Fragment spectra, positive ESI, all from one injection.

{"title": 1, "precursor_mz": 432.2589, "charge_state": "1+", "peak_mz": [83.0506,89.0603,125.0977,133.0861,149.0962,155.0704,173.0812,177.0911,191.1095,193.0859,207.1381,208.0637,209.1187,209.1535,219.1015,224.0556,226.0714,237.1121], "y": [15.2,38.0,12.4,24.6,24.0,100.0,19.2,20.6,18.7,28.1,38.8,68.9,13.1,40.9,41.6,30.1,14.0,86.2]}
Best ion formula, uncertain: C21H38NO8+. tR 115 s.
Peaks: 89.0603 C4H9O2+; 133.0861 C6H13O3+; 149.0962 C10H13O+; 155.0704 C8H11O3+; 173.0812 C8H13O4+; 177.0911 C11H13O2+; 193.0859 C11H13O3+; 207.1381 C13H19O2+; 209.1535 C13H21O2+; 219.1015 C13H15O3+; 224.0556 C10H10NO5+; 226.0714 C10H12NO5+; 237.1121 C13H17O4+ loss of C8H21NO4

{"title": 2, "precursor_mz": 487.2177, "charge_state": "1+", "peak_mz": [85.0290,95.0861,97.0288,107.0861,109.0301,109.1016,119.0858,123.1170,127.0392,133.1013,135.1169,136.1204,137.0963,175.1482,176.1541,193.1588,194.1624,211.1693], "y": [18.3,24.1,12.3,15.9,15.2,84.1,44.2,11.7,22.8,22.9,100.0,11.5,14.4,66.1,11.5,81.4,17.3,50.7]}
By mass alone: 137.0963 C9H13O+, 135.1169 C10H15+, 133.1013 C10H13+, 127.0392 C6H7O3+, 123.1170 C9H15+, 119.0858 C9H11+, 109.1016 C8H13+, 107.0861 C8H11+, 97.0288 C5H5O2+, 95.0861 C7H11+, 85.0290 C4H5O2+. tR 196 s.

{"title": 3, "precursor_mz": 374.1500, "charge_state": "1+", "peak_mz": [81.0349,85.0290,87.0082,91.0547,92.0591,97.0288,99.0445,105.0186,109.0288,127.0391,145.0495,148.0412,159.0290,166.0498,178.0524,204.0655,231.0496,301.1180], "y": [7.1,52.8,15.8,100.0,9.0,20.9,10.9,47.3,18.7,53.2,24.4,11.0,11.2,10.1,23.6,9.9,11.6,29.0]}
By mass alone: 127.0391 C6H7O3+, 109.0288 C6H5O2+, 105.0186 C3H5O4+, 99.0445 C5H7O2+, 97.0288 C5H5O2+, 91.0547 C7H7+, 87.0082 C3H3O3+, 85.0290 C4H5O2+. Commonly read as 91.0547 (benzyl or tropylium), though other structures fit. tR 143 s.

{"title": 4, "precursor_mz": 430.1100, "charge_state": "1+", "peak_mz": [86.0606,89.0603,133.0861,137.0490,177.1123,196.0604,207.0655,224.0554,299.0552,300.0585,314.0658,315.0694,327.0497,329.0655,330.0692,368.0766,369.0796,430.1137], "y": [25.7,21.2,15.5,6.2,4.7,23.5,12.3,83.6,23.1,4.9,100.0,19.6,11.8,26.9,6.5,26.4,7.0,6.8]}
By mass alone: 133.0861 C6H13O3+, 89.0603 C4H9O2+, 86.0606 C4H8NO+. Commonly read as 133.0861 (polyethylene glycol unit), 89.0603 (polyethylene glycol unit), though other structures fit. tR 134 s.

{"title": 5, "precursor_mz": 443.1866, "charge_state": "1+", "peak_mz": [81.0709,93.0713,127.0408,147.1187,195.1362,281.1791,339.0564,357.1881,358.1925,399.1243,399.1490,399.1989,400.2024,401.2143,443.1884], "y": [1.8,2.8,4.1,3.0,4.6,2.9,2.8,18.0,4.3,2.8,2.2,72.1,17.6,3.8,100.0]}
C19H32NaO10+; most likely C19H32O10 as [M+Na]+. No structure assigned. This ion alone may not settle the call. tR 204 s.
Peaks: 195.1362 C10H20NaO2+; 357.1881 C16H30NaO7+ loss of C3H2O3; 399.1989 C18H32NaO8+ loss of CO2; 443.1884 C19H32NaO10+ precursor

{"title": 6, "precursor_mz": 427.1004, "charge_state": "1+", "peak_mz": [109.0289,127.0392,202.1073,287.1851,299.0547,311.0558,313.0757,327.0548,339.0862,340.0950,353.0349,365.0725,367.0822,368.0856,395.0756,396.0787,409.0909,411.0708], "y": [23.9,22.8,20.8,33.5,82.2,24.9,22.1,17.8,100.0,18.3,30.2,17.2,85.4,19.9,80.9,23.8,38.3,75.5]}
Best ion formula, uncertain: C22H19O9+. Possibly formed in the source. tR 184 s.
Peaks: 109.0289 C6H5O2+; 127.0392 C6H7O3+; 299.0547 C16H11O6+ loss of C6H8O3; 311.0558 C17H11O6+ loss of C5H8O3; 339.0862 C19H15O6+ loss of C3H4O3; 340.0950 C19H16O6+•; 367.0822 C20H15O7+ loss of C2H4O2; 395.0756 C21H15O8+ loss of CH4O; 409.0909 C22H17O8+ loss of H2O; 411.0708 C21H15O9+ loss of CH4

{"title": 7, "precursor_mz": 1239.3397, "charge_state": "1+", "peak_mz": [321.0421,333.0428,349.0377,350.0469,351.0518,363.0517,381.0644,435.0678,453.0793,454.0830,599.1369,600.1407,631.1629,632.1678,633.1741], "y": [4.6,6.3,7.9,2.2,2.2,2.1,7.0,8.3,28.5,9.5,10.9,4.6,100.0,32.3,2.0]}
Best ion formula, uncertain: C56H64NaO30+. Much of the strong signal is not assigned to this ion. tR 184 s.

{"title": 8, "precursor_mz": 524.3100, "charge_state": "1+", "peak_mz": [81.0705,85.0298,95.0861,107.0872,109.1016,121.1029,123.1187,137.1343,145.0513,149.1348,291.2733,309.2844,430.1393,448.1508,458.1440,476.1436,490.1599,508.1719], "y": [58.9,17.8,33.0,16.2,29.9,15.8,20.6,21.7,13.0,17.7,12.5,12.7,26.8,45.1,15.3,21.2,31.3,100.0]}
By mass alone: 145.0513 C7H5N4+, 109.1016 C8H13+, 95.0861 C7H11+, 81.0705 C6H9+. tR 182 s.

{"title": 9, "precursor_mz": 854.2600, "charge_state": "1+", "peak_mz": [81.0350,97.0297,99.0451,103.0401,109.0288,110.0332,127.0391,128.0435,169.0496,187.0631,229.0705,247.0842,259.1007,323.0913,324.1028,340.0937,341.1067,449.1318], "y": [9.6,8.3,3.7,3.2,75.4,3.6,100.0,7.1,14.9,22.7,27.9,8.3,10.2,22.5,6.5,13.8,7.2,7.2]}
By mass alone: 127.0391 C6H7O3+, 109.0288 C6H5O2+. tR 198 s.

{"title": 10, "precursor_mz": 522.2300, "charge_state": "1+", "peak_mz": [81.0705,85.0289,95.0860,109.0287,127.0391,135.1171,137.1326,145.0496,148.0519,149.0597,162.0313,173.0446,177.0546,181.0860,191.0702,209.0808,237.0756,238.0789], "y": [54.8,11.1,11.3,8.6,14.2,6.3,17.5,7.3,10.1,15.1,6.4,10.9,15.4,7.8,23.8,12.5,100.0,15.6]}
By mass alone: 137.1326 C10H17+, 135.1171 C10H15+, 127.0391 C6H7O3+, 109.0287 C6H5O2+, 95.0860 C7H11+, 85.0289 C4H5O2+, 81.0705 C6H9+. tR 200 s.

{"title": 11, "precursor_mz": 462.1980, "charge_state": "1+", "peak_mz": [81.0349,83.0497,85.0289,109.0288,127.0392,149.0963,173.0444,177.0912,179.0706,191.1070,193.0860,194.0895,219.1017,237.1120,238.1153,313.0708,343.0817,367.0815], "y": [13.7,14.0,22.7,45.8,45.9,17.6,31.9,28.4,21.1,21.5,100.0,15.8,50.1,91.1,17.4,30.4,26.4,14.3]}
C20H32NO11+; most likely C20H28O11 as [M+NH4]+. No structure assigned. tR 156 s.
Peaks: 83.0497 C5H7O+; 85.0289 C4H5O2+; 109.0288 C6H5O2+; 127.0392 C6H7O3+; 149.0963 C10H13O+; 173.0444 C7H9O5+; 177.0912 C11H13O2+; 179.0706 C10H11O3+; 191.1070 C12H15O2+; 193.0860 C11H13O3+; 219.1017 C13H15O3+; 237.1120 C13H17O4+

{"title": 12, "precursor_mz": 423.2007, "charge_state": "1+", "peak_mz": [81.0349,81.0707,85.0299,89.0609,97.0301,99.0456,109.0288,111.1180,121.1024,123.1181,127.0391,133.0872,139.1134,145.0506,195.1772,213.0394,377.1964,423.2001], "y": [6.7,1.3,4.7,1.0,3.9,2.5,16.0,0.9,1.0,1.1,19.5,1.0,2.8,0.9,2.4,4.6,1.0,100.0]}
C20H32NaO8+; most likely C20H32O8 as [M+Na]+. No structure assigned. This ion alone may not settle the call. tR 188 s.
Peaks: 81.0707 C6H9+; 109.0288 C6H5O2+; 111.1180 C8H15+; 123.1181 C9H15+; 127.0391 C6H7O3+; 145.0506 C6H9O4+; 213.0394 C9H9O6+; 423.2001 C20H32NaO8+ precursor

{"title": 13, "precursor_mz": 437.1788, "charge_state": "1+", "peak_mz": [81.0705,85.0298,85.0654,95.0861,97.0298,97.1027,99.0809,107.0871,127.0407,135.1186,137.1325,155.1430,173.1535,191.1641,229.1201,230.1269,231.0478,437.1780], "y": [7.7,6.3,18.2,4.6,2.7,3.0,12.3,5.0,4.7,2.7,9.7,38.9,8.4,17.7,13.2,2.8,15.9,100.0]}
C20H30NaO9+; most likely C20H30O9 as [M+Na]+. No structure assigned. tR 152 s.
Peaks: 81.0705 C6H9+; 85.0654 C5H9O+; 95.0861 C7H11+; 99.0809 C6H11O+; 137.1325 C10H17+; 155.1430 C10H19O+; 173.1535 C10H21O2+; 191.1641 C10H23O3+; 229.1201 C13H18NaO2+; 231.0478 C7H12NaO7+; 437.1780 C20H30NaO9+ precursor

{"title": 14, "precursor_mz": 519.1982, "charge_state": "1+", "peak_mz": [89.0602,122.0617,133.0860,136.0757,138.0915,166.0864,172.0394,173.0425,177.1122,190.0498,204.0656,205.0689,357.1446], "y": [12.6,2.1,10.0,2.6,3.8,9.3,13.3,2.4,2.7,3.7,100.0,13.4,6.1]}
Best ion formula, uncertain: C25H31N2O10+. This ion alone may not settle the call. tR 136 s.
Peaks: 89.0602 C4H9O2+; 133.0860 C6H13O3+; 166.0864 C9H12NO2+; 172.0394 C10H6NO2+; 204.0656 C11H10NO3+; 357.1446 C19H21N2O5+ loss of C6H10O5

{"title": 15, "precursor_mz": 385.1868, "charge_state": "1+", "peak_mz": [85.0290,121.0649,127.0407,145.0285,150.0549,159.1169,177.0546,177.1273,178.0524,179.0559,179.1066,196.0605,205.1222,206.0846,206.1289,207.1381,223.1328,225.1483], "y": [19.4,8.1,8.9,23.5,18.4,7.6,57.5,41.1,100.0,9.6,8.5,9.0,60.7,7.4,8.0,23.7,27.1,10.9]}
Tentative formulas, best first: C20H25N4O4+, score 0.57. The first would be C20H24N4O4 as [M+H]+. Under C20H25N4O4+: fragments: 225.1483 C13H21O3+, 223.1328 C13H19O3+, 207.1381 C13H19O2+, 206.1289 C11H16N3O+, 205.1222 C13H17O2+, 196.0605 C9H10NO4+, 179.1066 C11H15O2+, 177.1273 C12H17O+, 177.0546 C10H9O3+, 159.1169 C12H15+, 150.0549 C8H8NO2+, 145.0285 C9H5O2+, 121.0649 C8H9O+, 85.0290 C4H5O2+. tR 133 s.

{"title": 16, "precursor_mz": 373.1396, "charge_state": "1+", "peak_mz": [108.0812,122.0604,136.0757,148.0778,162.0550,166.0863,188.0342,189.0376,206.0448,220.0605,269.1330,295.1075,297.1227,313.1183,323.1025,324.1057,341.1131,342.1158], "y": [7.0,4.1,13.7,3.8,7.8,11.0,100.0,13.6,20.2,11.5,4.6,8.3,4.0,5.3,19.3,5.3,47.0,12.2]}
C19H21N2O6+; most likely C19H20N2O6 as [M+H]+. No structure assigned. tR 159 s.
Peaks: 108.0812 C7H10N+; 122.0604 C7H8NO+; 136.0757 C8H10NO+; 162.0550 C9H8NO2+; 166.0863 C9H12NO2+; 188.0342 C10H6NO3+ loss of C9H15NO3; 206.0448 C10H8NO4+ loss of C9H13NO2; 220.0605 C11H10NO4+ loss of C8H11NO2; 295.1075 C17H15N2O3+ loss of C2H6O3; 297.1227 C17H17N2O3+ loss of C2H4O3; 313.1183 C17H17N2O4+ loss of C2H4O2; 323.1025 C18H15N2O4+ loss of CH6O2; 341.1131 C18H17N2O5+ loss of CH4O

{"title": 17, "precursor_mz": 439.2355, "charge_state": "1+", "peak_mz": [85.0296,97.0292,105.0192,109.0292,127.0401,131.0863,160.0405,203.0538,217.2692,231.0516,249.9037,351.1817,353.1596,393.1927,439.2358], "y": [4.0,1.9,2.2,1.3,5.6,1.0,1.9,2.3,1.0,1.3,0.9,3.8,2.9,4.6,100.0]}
By mass alone: 131.0863 C10H11+, 109.0292 C6H5O2+, 105.0192 C3H5O4+, 97.0292 C5H5O2+. tR 185 s.

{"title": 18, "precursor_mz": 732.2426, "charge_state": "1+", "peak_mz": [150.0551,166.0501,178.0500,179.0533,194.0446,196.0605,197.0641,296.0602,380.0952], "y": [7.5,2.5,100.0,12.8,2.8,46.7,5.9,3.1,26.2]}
C30H42N3O18+; most likely C15H19NO9 as [2M+NH4]+. No structure assigned. This ion alone may not settle the call. tR 123 s.
Peaks: 150.0551 C8H8NO2+; 178.0500 C9H8NO3+; 196.0605 C9H10NO4+; 380.0952 C12H18N3O11+

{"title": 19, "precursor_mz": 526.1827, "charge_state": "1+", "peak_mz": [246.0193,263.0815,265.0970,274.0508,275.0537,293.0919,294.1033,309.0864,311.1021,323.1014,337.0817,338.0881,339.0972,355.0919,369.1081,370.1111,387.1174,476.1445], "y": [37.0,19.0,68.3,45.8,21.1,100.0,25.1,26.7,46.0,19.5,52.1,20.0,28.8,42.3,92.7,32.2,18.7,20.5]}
Tentative formulas, best first: C26H28N3O9+, score 0.11. tR 154 s.

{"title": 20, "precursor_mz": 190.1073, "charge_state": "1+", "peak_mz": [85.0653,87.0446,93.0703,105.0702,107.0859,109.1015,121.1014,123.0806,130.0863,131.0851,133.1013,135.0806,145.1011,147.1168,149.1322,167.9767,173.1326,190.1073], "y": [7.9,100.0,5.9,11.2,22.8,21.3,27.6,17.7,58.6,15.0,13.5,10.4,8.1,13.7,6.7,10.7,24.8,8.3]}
Ion formula C8H16NO4+; adduct and structure open. tR 192 s.

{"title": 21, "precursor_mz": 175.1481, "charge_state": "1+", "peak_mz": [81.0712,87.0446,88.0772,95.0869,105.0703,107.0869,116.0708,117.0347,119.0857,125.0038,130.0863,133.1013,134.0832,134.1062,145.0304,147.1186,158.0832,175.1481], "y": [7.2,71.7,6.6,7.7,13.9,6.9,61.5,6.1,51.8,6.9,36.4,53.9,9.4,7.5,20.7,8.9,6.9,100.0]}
Ion formula C13H19+; adduct and structure open. This ion alone may not settle the call. tR 165 s.

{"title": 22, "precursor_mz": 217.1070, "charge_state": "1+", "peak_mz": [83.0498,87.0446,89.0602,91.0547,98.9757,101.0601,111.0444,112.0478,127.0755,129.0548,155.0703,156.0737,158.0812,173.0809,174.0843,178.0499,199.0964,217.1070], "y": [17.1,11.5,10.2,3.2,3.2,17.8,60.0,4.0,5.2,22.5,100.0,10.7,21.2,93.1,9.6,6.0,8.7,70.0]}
Tentatively Lactone G (AA-DEG), O=C1CCCCC(=O)OCCOCCO1 or a related isomer (C10H16O5, [M+H]+). tR 135 s.
Peaks: 83.0498 C5H7O+ loss of C5H10O4; 87.0446 C4H7O2+ loss of C6H10O3; 89.0602 C4H9O2+ loss of C6H8O3; 101.0601 C5H9O2+ loss of C5H8O3; 111.0444 C6H7O2+ loss of C4H10O3; 127.0755 C7H11O2+ loss of C3H6O3; 129.0548 C6H9O3+ loss of C4H8O2; 155.0703 C8H11O3+ loss of C2H6O2; 173.0809 C8H13O4+ loss of C2H4O; 199.0964 C10H15O4+ loss of H2O; 217.1070 C10H17O5+ precursor
Ranked candidates for C10H16O5 [M+H]+: Lactone G (AA-DEG), O=C1CCCCC(=O)OCCOCCO1 (0.31); other (0.69)

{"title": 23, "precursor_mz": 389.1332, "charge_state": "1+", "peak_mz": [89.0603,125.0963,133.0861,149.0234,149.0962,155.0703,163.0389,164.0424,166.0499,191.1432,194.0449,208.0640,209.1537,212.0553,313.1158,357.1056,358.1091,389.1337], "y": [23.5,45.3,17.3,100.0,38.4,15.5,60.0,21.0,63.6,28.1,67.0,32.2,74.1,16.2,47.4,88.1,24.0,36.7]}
By mass alone: 133.0861 C6H13O3+, 125.0963 C8H13O+, 89.0603 C4H9O2+. Commonly read as 133.0861 (polyethylene glycol unit), 89.0603 (polyethylene glycol unit), though other structures fit. tR 118 s.

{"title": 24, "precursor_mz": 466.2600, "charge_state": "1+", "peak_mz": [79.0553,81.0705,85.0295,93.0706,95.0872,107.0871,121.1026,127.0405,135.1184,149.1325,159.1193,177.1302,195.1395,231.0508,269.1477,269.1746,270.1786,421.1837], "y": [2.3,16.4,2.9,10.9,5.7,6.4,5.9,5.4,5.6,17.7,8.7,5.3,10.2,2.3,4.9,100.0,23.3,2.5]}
By mass alone: 149.1325 C11H17+, 93.0706 C7H9+, 81.0705 C6H9+. tR 199 s.

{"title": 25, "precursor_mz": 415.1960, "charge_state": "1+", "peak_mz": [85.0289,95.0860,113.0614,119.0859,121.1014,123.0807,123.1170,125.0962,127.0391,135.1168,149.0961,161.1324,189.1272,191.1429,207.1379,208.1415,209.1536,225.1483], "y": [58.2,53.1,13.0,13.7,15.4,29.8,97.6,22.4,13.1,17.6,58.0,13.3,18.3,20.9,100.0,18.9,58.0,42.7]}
C20H31O9+; most likely C20H30O9 as [M+H]+. No structure assigned. tR 150 s.
Peaks: 85.0289 C4H5O2+; 95.0860 C7H11+; 119.0859 C9H11+; 121.1014 C9H13+; 123.0807 C8H11O+; 123.1170 C9H15+; 125.0962 C8H13O+; 127.0391 C6H7O3+; 135.1168 C10H15+; 149.0961 C10H13O+; 161.1324 C12H17+; 189.1272 C13H17O+; 191.1429 C13H19O+; 207.1379 C13H19O2+; 209.1536 C13H21O2+; 225.1483 C13H21O3+ loss of C7H10O6

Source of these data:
Organism: Zea mays
Mass spectrometer: Q-Exactive
This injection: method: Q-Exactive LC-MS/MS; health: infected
Data set: 3D-Maize I
